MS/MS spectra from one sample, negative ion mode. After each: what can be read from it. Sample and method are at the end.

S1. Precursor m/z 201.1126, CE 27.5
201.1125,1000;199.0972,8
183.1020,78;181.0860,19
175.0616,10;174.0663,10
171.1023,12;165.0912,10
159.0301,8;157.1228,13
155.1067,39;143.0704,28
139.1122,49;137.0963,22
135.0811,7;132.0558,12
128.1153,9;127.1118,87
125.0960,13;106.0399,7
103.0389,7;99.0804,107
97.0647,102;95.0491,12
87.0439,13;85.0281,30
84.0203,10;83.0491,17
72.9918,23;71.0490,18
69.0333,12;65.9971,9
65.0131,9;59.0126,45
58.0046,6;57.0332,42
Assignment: Ion formula probably C10H17O4-.

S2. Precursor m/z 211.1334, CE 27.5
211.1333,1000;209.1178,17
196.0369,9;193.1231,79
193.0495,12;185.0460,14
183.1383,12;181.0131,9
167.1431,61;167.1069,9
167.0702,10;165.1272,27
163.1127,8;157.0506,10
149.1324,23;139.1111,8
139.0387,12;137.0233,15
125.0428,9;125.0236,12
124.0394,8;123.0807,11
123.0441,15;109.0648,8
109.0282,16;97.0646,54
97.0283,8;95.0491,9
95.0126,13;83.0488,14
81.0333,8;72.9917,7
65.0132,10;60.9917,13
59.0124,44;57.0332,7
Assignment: Ion formula probably C12H19O3-. This spectrum alone may not be enough to confirm it.

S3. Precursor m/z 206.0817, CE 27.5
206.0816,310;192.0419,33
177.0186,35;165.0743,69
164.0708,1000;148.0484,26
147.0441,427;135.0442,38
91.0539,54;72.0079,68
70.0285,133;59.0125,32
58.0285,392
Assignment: Ion formula probably C11H12NO3-. This spectrum alone may not be enough to confirm it.

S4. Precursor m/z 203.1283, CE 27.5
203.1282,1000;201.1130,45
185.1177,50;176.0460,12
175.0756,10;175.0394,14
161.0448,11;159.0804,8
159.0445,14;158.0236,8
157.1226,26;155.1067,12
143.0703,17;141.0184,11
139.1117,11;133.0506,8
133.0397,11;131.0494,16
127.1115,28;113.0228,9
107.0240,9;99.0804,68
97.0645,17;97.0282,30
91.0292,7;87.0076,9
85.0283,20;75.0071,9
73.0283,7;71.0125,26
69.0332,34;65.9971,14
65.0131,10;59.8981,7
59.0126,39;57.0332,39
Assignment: Ion formula probably C10H19O4-.

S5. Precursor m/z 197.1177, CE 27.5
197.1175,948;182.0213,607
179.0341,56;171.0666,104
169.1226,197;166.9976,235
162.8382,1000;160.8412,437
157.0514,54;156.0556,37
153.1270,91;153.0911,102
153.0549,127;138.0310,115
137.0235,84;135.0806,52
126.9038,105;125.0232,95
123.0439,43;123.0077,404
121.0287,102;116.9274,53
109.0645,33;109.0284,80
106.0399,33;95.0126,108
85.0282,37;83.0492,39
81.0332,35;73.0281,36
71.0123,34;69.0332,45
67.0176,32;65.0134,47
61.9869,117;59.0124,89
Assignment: Ion formula probably C11H17O3-. This spectrum alone may not be enough to confirm it. Much of the strong signal is not assigned to this ion.

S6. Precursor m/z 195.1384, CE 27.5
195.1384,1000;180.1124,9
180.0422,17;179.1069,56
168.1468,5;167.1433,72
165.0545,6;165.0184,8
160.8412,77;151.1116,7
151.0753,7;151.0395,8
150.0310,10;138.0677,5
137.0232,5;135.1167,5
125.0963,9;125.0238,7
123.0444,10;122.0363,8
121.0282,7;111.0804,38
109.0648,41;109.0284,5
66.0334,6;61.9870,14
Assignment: Precursor loses CO to 167.1433. Low-mass fragments fit 138.0677 C6H8N3O-.

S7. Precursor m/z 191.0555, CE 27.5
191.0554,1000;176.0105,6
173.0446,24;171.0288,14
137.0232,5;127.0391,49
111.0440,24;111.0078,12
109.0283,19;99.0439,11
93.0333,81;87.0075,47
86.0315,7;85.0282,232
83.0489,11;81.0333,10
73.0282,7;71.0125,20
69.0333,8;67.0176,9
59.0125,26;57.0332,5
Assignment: Ion formula probably C7H11O6-. This spectrum alone may not be enough to confirm it.

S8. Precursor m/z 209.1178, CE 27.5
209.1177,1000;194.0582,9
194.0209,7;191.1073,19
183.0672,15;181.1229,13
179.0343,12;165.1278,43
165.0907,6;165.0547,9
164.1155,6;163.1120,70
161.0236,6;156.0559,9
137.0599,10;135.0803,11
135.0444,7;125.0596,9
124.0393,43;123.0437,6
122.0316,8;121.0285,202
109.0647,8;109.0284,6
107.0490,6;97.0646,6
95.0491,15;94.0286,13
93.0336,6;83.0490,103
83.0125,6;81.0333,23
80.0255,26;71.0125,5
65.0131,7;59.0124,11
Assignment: Precursor loses CO2 to 165.1278, CH2O2 to 163.1120.

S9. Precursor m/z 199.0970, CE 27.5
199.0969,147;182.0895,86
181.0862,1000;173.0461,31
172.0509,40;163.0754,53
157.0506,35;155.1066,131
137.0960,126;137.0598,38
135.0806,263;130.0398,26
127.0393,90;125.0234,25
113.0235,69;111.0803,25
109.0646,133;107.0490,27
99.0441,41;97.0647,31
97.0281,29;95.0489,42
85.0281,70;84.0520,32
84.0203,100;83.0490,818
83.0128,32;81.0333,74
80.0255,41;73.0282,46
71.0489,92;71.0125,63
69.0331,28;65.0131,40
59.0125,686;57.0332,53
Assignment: Precursor loses H2O to 181.0862, CO2 to 155.1066, CH2O2 + H2O to 135.0806.

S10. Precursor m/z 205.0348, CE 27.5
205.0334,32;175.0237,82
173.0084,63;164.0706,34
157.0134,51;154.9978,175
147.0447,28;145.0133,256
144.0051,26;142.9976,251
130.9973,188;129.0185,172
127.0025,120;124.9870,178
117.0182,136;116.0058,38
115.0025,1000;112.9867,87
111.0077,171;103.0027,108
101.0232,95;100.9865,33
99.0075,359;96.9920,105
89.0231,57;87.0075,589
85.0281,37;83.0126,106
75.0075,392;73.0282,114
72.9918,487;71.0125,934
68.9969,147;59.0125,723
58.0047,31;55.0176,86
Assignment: Ion formula probably C7H9O7-. This spectrum alone may not be enough to confirm it.

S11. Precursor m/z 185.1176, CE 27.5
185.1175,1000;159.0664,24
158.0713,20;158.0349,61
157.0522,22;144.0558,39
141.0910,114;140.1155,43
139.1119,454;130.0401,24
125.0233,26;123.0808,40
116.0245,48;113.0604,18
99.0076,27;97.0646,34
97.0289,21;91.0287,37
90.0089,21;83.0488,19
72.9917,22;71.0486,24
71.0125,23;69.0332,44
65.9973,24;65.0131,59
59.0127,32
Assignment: Precursor loses CH2O2 to 139.1119.

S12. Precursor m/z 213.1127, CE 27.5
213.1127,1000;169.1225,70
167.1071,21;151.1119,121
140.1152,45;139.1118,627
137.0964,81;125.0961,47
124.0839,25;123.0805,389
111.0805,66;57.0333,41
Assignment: Precursor loses CO2 to 169.1225, C2H2O3 to 139.1118.

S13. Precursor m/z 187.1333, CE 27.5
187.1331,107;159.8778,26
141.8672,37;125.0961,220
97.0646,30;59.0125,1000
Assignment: Ion formula probably C10H19O3-. This spectrum alone may not be enough to confirm it.

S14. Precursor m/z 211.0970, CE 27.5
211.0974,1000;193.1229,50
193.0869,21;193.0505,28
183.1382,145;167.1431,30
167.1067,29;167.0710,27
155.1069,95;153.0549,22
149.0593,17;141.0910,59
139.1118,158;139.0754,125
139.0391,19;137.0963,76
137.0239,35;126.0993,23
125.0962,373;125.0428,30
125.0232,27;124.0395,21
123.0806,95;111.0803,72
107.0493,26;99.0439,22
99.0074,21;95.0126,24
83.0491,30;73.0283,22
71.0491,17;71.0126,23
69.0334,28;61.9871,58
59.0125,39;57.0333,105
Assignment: Precursor loses C2H2O3 to 137.0963, C3H2O3 to 125.0962.

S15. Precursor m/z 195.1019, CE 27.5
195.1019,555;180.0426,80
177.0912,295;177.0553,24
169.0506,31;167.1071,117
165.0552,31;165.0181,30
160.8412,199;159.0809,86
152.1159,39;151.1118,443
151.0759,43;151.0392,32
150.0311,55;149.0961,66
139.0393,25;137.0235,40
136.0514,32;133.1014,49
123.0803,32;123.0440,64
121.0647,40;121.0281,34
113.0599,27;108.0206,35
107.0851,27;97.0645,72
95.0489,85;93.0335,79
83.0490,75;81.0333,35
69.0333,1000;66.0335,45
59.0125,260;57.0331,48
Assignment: Precursor loses H2O to 177.0912, CO to 167.1071, CO2 to 151.1118.

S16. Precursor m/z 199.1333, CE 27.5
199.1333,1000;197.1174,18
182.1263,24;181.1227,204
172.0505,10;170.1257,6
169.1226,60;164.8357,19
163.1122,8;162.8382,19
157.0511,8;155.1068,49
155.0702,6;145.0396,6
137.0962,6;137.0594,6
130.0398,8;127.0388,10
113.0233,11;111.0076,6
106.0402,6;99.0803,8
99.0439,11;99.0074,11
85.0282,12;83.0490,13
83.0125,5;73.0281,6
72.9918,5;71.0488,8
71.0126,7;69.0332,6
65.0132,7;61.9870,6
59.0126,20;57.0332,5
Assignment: Formula candidates: C11H19O3- (score 0.79, explains 0%). If C11H19O3-: fragments: 181.1227 C11H17O2-, 169.1226 C10H17O2-. Precursor loses H2O to 181.1227, CH2O to 169.1226.

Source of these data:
Organism listed for the study: Oenanthe javanica
Mass spectrometer: Q Exactive
Dataset: Reference metabolome of Oenanthe javanica, several tissues, redundant spectra removed
